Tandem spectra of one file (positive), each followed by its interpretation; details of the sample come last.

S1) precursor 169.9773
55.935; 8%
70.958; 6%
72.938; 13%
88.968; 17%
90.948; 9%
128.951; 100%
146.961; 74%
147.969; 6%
Likely inorganic or metal-containing ion. Retention 5.2 min.

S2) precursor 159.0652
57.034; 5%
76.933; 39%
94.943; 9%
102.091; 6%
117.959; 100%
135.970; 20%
Likely inorganic or metal-containing ion. Retention 5.3 min.

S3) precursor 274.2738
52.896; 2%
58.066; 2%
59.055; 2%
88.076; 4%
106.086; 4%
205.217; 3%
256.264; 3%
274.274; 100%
Tentatively Lauryldiethanolamine, CCCCCCCCCCCCN(CCO)CCO or a related isomer (C16H35NO2, [M+H]+). Retention 5.4 min.
Chance of each structure: Lauryldiethanolamine, CCCCCCCCCCCCN(CCO)CCO as [M+H]+ 0.62 | Palmitic acid, CCCCCCCCCCCCCCCC(=O)O as [M+NH4]+ 0.11 | not listed 0.27
Assigned peaks: 58.066 = C3H8N+ | 88.076 = C4H10NO+ | 106.086 = C4H12NO2+ | 256.264 = C16H34NO+ (H2O lost) | 274.274 = C16H36NO2+ (precursor)

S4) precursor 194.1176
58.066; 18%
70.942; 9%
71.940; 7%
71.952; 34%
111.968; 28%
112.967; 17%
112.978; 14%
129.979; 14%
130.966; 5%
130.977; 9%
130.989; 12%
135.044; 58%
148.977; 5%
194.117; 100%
Ion C11H16NO2+, likely [M]+ of C11H16NO2; structure open. Retention 5.4 min.

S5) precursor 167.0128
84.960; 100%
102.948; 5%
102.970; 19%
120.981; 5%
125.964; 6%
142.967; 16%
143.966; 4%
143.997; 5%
Likely inorganic or metal-containing ion. Retention 5.4 min.

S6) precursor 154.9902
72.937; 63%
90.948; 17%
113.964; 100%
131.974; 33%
Likely inorganic or metal-containing ion. Retention 5.4 min.

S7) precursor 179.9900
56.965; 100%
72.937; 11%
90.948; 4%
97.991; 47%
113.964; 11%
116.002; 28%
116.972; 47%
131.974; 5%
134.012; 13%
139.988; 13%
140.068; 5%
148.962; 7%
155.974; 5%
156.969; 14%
Likely inorganic or metal-containing ion. Retention 5.5 min.

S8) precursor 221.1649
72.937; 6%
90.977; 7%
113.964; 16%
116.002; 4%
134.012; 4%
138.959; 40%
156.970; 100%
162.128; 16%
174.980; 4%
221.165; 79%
Likely inorganic or metal-containing ion. Retention 5.5 min.

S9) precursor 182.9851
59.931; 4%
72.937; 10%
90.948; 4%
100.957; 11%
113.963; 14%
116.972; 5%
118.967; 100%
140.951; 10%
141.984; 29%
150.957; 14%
Likely inorganic or metal-containing ion. Retention 5.5 min.

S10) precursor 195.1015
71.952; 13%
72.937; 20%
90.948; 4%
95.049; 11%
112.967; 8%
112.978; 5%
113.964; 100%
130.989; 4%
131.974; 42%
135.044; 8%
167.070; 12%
Ion C11H15O3+, likely [M+H]+ of C11H14O3; structure open. Some main peaks are unassigned, so the spectrum may be mixed. Retention 5.5 min.

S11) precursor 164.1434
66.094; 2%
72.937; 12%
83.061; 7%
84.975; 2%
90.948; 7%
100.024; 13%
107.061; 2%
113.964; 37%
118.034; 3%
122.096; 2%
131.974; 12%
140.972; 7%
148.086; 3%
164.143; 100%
Likely inorganic or metal-containing ion. This scan alone may not settle the call. Retention 5.6 min.

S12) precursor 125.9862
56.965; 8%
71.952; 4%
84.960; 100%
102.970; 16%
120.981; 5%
Reads as calcium adduct ion (CaC3H4NO2+). Retention 5.6 min.

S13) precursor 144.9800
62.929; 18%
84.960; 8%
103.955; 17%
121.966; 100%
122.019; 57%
Likely inorganic or metal-containing ion. Retention 5.6 min.

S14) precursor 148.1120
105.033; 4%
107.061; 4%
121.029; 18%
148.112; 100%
The ion is C10H14N+. This scan alone may not settle the call. Retention 5.7 min.

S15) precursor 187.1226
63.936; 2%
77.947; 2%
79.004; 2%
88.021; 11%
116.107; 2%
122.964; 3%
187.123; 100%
Tentative composition C12H15N2+. This scan alone may not settle the call. Retention 5.7 min.

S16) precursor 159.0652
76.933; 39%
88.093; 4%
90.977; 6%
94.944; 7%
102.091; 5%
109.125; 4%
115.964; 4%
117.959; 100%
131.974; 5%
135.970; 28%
Likely inorganic or metal-containing ion. Retention 5.7 min.

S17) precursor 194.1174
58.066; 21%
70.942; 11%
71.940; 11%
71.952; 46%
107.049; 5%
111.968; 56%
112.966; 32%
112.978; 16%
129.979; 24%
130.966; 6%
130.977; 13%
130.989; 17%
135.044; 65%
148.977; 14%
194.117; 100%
Ion C11H16NO2+, likely [M]+ of C11H16NO2; structure open. Some main peaks are unassigned, so the spectrum may be mixed. Retention 5.7 min.

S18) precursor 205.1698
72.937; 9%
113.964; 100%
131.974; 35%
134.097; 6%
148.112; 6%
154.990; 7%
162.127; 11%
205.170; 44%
Tentative composition C13H21N2+. The call may need more than this one scan. Some main peaks are unassigned, so the spectrum may be mixed. Retention 5.8 min.

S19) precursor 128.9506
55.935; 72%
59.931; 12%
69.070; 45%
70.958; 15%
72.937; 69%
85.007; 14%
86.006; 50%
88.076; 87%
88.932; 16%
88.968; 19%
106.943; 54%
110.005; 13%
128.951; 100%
Reads as iron adduct ion (FeC2H3NO2+). This scan alone may not settle the call. Retention 5.8 min.

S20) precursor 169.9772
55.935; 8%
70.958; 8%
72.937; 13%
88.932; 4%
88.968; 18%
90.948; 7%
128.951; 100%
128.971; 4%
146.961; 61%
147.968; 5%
Likely inorganic or metal-containing ion. Retention 5.9 min.

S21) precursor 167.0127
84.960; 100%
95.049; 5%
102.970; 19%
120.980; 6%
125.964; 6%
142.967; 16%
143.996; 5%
Likely inorganic or metal-containing ion. Retention 5.9 min.

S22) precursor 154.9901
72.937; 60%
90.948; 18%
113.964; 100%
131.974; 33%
Likely inorganic or metal-containing ion. Retention 5.9 min.

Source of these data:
Mass spectrometer: Q Exactive
Run type: blank
Method: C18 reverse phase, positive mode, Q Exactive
Title: CMI - SEED - Cecum Metabolomics
